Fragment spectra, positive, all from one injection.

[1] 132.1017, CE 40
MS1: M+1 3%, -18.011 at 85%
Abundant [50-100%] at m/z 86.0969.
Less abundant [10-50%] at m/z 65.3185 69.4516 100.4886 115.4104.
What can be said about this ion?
Ion formula C6H14NO2+; adduct and structure open. A better scan would help confirm this. Some main peaks are unassigned, so the spectrum may be mixed. It comes off at 0.2 min.

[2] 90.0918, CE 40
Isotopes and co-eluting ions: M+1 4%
Abundant [50-100%] at m/z 72.0814 [C4H10N+ (loss of H2O)] 90.0919 [precursor].
Low abundance [0-10%] at m/z 56.0504 70.0658 73.0654.
Annotation?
Likely formula C4H11NO ([M+H]+, ion C4H12NO+). It comes off at 0.2 min.
Chance of each structure for C4H11NO [M+H]+: Dimethylethanolamine, CN(C)CCO 0.48; 2-(ethylamino)ethanol, CCNCCO 0.04; other 0.48

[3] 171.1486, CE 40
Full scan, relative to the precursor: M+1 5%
Abundant [50-100%] at m/z 171.1489 [precursor].
Less abundant [10-50%] at m/z 55.0550 [C4H7+] 72.0451 [C3H6NO+ (loss of C6H13N)] 83.0859 [C6H11+ (loss of C3H8N2O)] 89.0717 [C3H9N2O+ (loss of C6H10)] 157.0777.
Low abundance [0-10%] at m/z 93.9310.
Which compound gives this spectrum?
Likely formula C9H18N2O ([M+H]+, ion C9H19N2O+). It comes off at 0.2 min.
Chance of each structure for C9H18N2O [M+H]+: 3-Cyclohexyl-1,1-dimethylurea, CN(C)C(=O)NC1CCCCC1 0.14; other 0.86

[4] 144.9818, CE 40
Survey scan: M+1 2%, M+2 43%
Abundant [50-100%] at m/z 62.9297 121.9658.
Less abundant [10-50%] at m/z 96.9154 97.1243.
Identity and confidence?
Reads as inorganic or metal-containing ion. It comes off at 0.3 min.

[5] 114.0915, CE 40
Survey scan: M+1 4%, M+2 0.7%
Abundant [50-100%] at m/z 114.0916 [precursor].
Low abundance [0-10%] at m/z 69.0705 [C5H9+ (loss of CH3NO)] 79.0547 [C6H7+ (loss of H2O + NH3)] 96.0813 [C6H10N+ (loss of H2O)] 104.8855.
What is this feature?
Likely formula C6H11NO ([M+H]+, ion C6H12NO+). It comes off at 0.3 min.
Chance of each structure: Caprolactam, OC1=NCCCCC1 as [M+H]+ 0.38; Aminocaproic acid, NCCCCCC(=O)O as [M+H-H2O]+ 0.12; Cyclohexanone oxime, ON=C1CCCCC1 as [M+H]+ 0.10; other 0.40

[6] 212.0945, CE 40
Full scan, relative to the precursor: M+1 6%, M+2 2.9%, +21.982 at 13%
Abundant [50-100%] at m/z 212.0948 [precursor].
Low abundance [0-10%] at m/z 58.0659 [C3H8N+] 61.9074 72.0815 [C4H10N+] 90.0921 [C4H12NO+].
What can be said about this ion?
Best ion formula, uncertain: C7H18NO4S+. It comes off at 1.5 min.
Chance of each structure for C7H17NO4S [M+H]+: C[N+](C)(CCO)CCCS(=O)(=O)[O-] 0.33; other 0.67

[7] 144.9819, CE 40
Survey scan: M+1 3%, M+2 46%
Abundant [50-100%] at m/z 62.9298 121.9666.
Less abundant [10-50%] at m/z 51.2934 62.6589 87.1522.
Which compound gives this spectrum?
Reads as inorganic or metal-containing ion. It comes off at 1.5 min.

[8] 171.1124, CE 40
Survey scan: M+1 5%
Abundant [50-100%] at m/z 72.0451 [C3H6NO+ (loss of C5H9NO)] 89.0716 [C3H9N2O+ (loss of C5H6O)] 171.1128 [precursor].
Annotation?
Likely formula C8H14N2O2 ([M+H]+, ion C8H15N2O2+). It comes off at 2.4 min.

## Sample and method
Instrument: Thermo Q Exactive Orbitrap
Run type: medium control
Material: DMEM with 10% fetal bovine serum
Sample: chromatography: HILIC; SeQuant ZIC-pHILIC 5um polymer, 150x2.1mm; group: VEH
Project: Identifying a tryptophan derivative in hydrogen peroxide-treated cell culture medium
